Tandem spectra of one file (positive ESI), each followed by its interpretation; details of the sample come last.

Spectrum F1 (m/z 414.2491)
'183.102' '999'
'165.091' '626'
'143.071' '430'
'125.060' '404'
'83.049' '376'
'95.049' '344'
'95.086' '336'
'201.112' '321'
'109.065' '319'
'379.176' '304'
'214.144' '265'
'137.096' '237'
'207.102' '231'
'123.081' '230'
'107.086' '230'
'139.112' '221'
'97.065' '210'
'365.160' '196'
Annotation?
Ion C21H36NO7+, likely [M+H]+ of C21H35NO7; structure open. Estimated probability 0.89. Eluted at 6.8 min.
Assigned peaks: 214.144 = C11H20NO3+; 207.102 = C12H15O3+; 201.112 = C10H17O4+; 183.102 = C10H15O3+; 165.091 = C10H13O2+; 143.071 = C7H11O3+; 139.112 = C9H15O+; 137.096 = C9H13O+; 125.060 = C7H9O2+; 123.081 = C8H11O+; 109.065 = C7H9O+; 107.086 = C8H11+; 97.065 = C6H9O+; 95.086 = C7H11+; 95.049 = C6H7O+; 83.049 = C5H7O+

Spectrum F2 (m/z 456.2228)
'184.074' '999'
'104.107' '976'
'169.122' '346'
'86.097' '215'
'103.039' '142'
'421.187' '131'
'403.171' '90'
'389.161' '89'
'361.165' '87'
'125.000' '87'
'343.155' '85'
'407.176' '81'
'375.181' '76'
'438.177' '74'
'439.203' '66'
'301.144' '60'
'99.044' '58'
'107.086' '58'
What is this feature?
Formula candidates: C22H34NO9+, score 0.59. Assuming C22H34NO9+: fragments: 389.161 C21H25O7+, 375.181 C21H27O6+, 361.165 C20H25O6+, 343.155 C20H23O5+, 169.122 C10H17O2+, 107.086 C8H11+, 103.039 C4H7O3+, 99.044 C5H7O2+. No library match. Eluted at 6.7 min.

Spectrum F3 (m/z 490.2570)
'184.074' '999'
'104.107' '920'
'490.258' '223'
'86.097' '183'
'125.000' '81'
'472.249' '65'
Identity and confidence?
Formula candidates: C23H41NO8P+, score 0.87. The first would be C23H40NO8P as [M+H]+. Assuming C23H41NO8P+: peaks explained: 184.074 C5H15NO4P+, 125.000 C2H6O4P+, 104.107 C5H14NO+, 86.097 C5H12N+. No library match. Eluted at 6.7 min.

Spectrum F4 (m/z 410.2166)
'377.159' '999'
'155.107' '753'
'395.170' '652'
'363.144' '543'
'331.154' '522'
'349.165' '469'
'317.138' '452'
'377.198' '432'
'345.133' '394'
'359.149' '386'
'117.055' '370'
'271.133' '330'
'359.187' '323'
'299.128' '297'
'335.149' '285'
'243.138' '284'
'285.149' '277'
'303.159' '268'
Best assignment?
Ion C21H32NO7+, likely [M+NH4]+ of C21H28O7; structure open. This scan alone may not settle the call. Estimated probability 0.77. Eluted at 6.7 min.
Assigned peaks: 349.165 = C19H25O6+ (loss of C2H7NO); 335.149 = C18H23O6+ (loss of C3H9NO); 331.154 = C19H23O5+ (loss of C2H9NO2); 317.138 = C18H21O5+ (loss of C3H11NO2); 303.159 = C18H23O4+; 299.128 = C18H19O4+; 285.149 = C18H21O3+; 243.138 = C16H19O2+; 155.107 = C9H15O2+; 117.055 = C5H9O3+

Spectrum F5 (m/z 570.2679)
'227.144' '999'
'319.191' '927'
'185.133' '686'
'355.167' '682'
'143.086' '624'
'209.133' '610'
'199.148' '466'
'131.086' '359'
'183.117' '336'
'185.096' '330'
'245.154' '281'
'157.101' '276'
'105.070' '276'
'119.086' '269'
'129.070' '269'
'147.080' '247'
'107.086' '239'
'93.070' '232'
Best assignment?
Fragments with one fitting formula: 157.101 C12H13+, 143.086 C11H11+, 131.086 C10H11+, 129.070 C10H9+, 119.086 C9H11+, 107.086 C8H11+, 105.070 C8H9+, 93.070 C7H9+. Formula candidates: C29H41NNaO9+, score 0.23. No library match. Eluted at 6.7 min.

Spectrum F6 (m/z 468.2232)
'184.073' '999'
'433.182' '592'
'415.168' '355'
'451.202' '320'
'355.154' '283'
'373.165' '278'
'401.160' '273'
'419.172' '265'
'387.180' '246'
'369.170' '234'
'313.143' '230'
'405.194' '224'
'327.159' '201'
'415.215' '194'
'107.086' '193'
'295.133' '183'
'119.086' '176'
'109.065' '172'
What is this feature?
Fragments with one fitting formula: 119.086 C9H11+, 109.065 C7H9O+, 107.086 C8H11+. No formula scored well. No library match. Eluted at 6.7 min.

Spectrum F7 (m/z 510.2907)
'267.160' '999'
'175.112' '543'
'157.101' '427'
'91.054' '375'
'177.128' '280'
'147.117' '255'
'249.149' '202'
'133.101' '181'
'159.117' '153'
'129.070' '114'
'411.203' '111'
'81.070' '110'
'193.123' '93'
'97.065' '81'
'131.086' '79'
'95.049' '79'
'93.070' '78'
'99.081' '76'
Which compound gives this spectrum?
Ion formula probably C23H44NO11+. Estimated probability 0.75. Eluted at 6.7 min.
Assigned peaks: 267.160 = C15H23O4+; 249.149 = C15H21O3+; 193.123 = C12H17O2+; 177.128 = C12H17O+; 175.112 = C12H15O+; 159.117 = C12H15+; 157.101 = C12H13+; 147.117 = C11H15+; 133.101 = C10H13+; 131.086 = C10H11+; 129.070 = C10H9+; 99.081 = C6H11O+; 97.065 = C6H9O+; 95.049 = C6H7O+; 93.070 = C7H9+; 91.054 = C7H7+; 81.070 = C6H9+

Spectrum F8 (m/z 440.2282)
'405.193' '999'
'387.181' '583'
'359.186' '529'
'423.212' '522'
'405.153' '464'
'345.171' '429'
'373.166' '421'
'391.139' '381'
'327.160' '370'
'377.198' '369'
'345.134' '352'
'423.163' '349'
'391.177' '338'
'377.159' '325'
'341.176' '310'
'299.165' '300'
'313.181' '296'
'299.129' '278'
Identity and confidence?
Ion C22H34NO8+, likely [M+NH4]+ of C22H30O8; structure open. Estimated probability 0.97. Eluted at 6.7 min.
Assigned peaks: 387.181 = C22H27O6+ (loss of 2 H2O + NH3); 377.159 = C20H25O7+ (loss of C2H9NO); 359.186 = C21H27O5+ (loss of CH7NO3); 345.134 = C19H21O6+ (loss of C3H13NO2); 327.160 = C20H23O4+; 313.181 = C20H25O3+; 299.165 = C19H23O3+

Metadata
Source given for the study: Ocean Environmental Samples
MS platform: Q Exactive
Run details: method: Q Exactive
Title: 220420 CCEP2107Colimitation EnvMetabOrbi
